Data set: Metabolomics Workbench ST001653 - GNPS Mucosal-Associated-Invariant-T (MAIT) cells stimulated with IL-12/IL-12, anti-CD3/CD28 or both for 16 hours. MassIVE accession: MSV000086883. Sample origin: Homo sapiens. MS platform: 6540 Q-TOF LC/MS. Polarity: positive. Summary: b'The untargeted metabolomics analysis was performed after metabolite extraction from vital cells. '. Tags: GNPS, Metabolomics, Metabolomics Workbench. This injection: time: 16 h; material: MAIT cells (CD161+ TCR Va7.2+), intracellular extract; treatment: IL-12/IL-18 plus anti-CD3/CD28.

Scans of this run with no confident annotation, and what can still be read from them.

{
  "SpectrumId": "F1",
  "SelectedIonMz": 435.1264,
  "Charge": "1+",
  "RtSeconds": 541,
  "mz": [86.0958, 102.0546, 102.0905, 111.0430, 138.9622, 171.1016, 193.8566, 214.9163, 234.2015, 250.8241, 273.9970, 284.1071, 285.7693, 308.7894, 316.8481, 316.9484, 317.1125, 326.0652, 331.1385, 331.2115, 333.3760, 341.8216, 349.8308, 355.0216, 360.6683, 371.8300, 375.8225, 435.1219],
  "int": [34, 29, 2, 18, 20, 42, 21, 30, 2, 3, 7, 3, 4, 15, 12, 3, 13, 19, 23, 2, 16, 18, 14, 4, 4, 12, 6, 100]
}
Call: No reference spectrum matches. Formula: undetermined. Low-mass fragments fit 171.1016 C9H15O3+, 102.0546 C4H8NO2+, 86.0958 C5H12N+.

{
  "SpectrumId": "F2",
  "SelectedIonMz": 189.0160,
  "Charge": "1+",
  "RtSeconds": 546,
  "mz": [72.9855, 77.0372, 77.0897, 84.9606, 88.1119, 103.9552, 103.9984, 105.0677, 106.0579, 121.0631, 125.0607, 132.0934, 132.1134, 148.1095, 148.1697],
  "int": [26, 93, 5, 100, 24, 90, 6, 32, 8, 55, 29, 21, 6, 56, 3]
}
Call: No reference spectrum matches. Formula: undetermined.

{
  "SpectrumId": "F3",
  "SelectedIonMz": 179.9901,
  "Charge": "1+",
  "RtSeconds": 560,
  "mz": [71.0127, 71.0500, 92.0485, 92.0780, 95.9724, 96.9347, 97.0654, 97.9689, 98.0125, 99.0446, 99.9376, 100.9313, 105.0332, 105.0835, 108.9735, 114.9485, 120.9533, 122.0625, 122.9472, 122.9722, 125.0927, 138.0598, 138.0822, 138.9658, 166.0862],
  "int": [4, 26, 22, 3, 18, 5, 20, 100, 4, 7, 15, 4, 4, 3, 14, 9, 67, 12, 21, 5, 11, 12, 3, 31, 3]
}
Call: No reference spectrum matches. Formula: undetermined.

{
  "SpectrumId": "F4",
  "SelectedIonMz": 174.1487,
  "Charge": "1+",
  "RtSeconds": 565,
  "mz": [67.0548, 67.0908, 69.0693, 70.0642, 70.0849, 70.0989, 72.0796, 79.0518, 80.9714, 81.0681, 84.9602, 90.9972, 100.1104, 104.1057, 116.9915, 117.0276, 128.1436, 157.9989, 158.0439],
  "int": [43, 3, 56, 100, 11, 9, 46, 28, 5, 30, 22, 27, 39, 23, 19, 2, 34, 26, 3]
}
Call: Peaks explained: 128.1436 C8H18N+, 70.0642 C4H8N+, 69.0693 C5H9+, 67.0548 C5H7+. Likely formula C9H19NO2 ([M+H]+, ion C9H20NO2+).

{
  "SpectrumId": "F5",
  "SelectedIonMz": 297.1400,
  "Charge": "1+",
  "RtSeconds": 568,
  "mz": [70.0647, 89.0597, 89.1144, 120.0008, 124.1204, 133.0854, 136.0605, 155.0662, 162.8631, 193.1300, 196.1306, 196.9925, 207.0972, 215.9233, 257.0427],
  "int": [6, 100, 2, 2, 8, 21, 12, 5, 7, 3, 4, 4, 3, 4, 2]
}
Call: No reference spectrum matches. Formula: undetermined. Low-mass fragments fit 89.0597 C4H9O2+, 70.0647 C4H8N+.

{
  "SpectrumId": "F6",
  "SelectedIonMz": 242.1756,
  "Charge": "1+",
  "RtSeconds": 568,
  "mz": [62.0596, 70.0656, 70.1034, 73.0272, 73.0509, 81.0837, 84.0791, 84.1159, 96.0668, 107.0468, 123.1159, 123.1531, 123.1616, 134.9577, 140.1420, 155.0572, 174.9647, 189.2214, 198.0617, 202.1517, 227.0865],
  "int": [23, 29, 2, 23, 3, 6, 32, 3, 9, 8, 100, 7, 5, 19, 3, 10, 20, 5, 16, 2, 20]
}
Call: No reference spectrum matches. Formula: undetermined. Low-mass fragments fit 70.0656 C4H8N+, 62.0596 C2H8NO+.

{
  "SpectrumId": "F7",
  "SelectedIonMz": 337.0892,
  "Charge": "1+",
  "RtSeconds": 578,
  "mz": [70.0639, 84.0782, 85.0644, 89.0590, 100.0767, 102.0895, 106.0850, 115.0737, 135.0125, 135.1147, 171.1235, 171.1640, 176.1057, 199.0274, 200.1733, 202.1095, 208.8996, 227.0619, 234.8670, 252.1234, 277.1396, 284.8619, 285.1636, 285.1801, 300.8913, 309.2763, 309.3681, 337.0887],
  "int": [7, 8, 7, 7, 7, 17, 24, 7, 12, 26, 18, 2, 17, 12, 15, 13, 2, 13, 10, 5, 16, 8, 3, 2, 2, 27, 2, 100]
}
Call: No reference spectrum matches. Formula: undetermined. Low-mass fragments fit 171.1235 C7H15N4O+, 89.0590 C4H9O2+.

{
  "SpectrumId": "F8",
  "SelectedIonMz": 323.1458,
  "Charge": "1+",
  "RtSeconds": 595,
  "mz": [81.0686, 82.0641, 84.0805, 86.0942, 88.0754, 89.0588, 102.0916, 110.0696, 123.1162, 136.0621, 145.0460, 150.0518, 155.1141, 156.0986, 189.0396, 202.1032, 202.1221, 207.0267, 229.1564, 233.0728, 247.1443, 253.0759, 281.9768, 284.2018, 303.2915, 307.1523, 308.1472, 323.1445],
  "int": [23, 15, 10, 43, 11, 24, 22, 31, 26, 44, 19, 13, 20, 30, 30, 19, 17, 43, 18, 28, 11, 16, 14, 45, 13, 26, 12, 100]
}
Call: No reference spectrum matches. Formula: undetermined. Low-mass fragments fit 123.1162 C9H15+, 102.0916 C5H12NO+, 88.0754 C4H10NO+, 84.0805 C5H10N+.

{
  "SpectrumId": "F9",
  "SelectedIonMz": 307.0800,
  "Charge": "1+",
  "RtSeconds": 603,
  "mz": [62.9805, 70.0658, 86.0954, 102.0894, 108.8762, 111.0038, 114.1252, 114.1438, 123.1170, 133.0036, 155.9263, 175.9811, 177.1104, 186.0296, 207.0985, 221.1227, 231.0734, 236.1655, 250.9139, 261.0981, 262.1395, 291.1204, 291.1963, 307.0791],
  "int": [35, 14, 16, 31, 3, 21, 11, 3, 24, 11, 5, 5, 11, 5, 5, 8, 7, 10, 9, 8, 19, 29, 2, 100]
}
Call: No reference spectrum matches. Formula: undetermined. Low-mass fragments fit 123.1170 C9H15+, 70.0658 C4H8N+.

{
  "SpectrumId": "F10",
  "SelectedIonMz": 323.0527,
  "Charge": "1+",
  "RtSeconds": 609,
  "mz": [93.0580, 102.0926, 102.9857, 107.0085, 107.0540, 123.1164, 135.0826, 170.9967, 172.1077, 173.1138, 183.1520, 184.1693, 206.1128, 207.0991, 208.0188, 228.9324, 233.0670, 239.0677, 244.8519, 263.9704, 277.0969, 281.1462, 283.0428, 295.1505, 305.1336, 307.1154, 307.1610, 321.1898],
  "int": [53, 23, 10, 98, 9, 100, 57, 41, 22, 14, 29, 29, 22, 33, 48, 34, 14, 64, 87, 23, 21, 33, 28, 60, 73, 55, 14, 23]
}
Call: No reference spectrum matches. Formula: undetermined.

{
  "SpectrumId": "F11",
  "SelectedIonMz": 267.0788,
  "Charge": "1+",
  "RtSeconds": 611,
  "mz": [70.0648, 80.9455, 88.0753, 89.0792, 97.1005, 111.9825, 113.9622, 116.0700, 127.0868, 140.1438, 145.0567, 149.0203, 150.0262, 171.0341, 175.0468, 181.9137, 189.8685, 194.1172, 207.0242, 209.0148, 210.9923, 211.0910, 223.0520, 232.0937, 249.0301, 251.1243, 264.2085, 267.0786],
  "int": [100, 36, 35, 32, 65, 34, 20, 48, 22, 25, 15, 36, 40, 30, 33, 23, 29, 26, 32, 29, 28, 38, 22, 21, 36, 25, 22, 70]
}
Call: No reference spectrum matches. Formula: undetermined. Low-mass fragments fit 127.0868 C6H11N2O+, 116.0700 C5H10NO2+, 97.1005 C7H13+, 88.0753 C4H10NO+, 70.0648 C4H8N+.

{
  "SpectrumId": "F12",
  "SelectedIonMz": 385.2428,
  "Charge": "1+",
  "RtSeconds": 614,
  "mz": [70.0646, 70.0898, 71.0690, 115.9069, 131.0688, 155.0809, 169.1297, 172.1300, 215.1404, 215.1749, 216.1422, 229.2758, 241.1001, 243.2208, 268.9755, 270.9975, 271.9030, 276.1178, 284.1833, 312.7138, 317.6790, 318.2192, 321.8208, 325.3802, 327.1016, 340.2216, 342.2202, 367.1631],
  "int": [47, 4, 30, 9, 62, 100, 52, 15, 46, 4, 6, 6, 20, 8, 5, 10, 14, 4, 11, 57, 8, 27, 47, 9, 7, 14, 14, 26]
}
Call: Tentative composition C18H33N4O5+. The call may need more than this one scan.

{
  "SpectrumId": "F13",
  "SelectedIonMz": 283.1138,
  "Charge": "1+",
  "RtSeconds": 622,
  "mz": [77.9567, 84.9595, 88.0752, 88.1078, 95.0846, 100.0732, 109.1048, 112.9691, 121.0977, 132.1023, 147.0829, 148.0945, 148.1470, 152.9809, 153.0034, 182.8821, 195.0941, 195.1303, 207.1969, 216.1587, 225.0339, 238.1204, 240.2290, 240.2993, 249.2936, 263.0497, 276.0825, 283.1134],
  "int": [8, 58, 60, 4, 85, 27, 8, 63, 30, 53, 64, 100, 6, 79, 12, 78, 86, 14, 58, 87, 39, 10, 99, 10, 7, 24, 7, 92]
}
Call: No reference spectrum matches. Formula: undetermined. Low-mass fragments fit 88.0752 C4H10NO+.

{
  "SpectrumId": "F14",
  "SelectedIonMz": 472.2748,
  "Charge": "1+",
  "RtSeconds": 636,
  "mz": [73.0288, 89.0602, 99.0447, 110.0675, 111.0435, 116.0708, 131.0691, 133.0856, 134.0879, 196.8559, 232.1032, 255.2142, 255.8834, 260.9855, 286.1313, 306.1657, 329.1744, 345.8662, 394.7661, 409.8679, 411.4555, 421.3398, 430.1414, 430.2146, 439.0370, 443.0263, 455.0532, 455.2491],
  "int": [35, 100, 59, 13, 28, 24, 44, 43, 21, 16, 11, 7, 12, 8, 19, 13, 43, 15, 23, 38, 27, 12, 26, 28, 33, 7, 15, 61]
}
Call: Tentative composition C20H42NO11+.

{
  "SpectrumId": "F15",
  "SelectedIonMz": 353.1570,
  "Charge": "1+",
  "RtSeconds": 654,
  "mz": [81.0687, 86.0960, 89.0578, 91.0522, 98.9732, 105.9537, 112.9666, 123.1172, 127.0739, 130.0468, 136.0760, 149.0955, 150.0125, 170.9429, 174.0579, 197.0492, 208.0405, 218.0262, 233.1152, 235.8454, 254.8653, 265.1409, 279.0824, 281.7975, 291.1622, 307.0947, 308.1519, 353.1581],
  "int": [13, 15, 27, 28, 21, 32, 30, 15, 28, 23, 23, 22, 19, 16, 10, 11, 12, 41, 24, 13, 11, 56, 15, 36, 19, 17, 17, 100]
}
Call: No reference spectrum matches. Formula: undetermined. Low-mass fragments fit 136.0760 C8H10NO+, 123.1172 C9H15+, 86.0960 C5H12N+.
